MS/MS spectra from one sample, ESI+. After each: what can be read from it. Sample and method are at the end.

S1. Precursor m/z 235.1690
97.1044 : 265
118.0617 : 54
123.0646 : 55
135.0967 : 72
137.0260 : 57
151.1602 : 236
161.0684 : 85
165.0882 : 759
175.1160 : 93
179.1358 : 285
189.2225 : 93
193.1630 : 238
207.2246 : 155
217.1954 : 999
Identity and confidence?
Ion formula C15H23O2+; adduct and structure open. A better scan would help confirm this. Some main peaks are unassigned, so the spectrum may be mixed. Retention 13.0 min.

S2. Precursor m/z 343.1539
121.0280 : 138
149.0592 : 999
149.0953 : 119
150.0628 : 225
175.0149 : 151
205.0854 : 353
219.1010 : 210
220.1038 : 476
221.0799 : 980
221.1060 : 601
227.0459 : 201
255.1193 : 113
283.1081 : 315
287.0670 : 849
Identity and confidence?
Probably not a sample metabolite as such: calcium adduct ion, CaC14H27N2O5+. Confidence 0.51. Retention 13.0 min.

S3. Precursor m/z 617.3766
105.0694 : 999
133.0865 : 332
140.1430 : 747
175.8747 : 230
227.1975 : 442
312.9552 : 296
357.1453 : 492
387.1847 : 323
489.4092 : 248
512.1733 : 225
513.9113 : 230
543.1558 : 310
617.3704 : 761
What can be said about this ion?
Low-mass fragments fit 140.1430 C9H18N+, 133.0865 C6H13O3+, 105.0694 C8H9+. No confident formula. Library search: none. Retention 13.1 min.

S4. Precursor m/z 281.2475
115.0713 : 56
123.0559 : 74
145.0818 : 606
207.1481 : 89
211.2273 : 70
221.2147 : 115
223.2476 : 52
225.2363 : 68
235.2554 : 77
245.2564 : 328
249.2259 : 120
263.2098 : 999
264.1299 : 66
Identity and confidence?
Ion formula C18H33O2+; adduct and structure open. A better scan would help confirm this. Some main peaks are unassigned, so the spectrum may be mixed. Retention 13.2 min.

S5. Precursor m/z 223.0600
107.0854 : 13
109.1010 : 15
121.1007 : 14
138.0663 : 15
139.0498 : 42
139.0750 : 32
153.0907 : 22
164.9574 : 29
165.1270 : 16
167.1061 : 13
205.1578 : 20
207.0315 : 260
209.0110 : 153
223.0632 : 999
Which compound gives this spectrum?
Reads as siloxane background ion. Confidence 0.95. Retention 13.5 min.

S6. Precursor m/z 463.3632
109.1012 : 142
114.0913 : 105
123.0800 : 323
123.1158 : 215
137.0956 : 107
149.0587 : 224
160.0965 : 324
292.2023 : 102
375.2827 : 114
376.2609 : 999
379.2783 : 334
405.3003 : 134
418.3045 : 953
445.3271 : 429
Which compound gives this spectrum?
Neutral losses: C2H7N to 418.3045. Low-mass fragments fit 123.1158 C9H15+, 114.0913 C6H12NO+, 109.1012 C8H13+. Formula candidates: C26H47N4O3+, score 0.17. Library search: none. Retention 13.5 min.

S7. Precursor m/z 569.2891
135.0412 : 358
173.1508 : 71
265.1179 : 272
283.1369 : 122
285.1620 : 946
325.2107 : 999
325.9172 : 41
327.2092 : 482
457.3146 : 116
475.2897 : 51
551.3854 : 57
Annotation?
Ion formula probably C36H41O6+. A better scan would help confirm this. Some main peaks are unassigned, so the spectrum may be mixed. Retention 14.1 min.

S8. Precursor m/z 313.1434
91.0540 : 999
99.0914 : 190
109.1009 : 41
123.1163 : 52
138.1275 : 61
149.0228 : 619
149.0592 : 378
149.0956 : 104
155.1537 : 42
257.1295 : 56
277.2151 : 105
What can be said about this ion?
Tentatively Benzyl butyl phthalate, CCCCOC(=O)c1ccccc1C(=O)OCc1ccccc1 or a related isomer (C19H20O4, [M+H]+). Likely class: Benzene and substituted derivatives. Confidence 0.69. Retention 14.1 min.
Peak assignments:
  91.0540 C7H7+
  109.1009 C8H13+
  123.1163 C9H15+
  149.0228 C8H5O3+
  149.0592 C9H9O2+
  149.0956 C10H13O+
Structure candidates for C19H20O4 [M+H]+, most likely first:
  Benzyl butyl phthalate, CCCCOC(=O)c1ccccc1C(=O)OCc1ccccc1: 0.35
  something else: 0.65

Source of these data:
Organism: Homo sapiens
Instrument: LTQ Orbitrap Velos
Time: 24 h
Material: primary lung fibroblasts
Treatment: icMERS-CoV infection
Method: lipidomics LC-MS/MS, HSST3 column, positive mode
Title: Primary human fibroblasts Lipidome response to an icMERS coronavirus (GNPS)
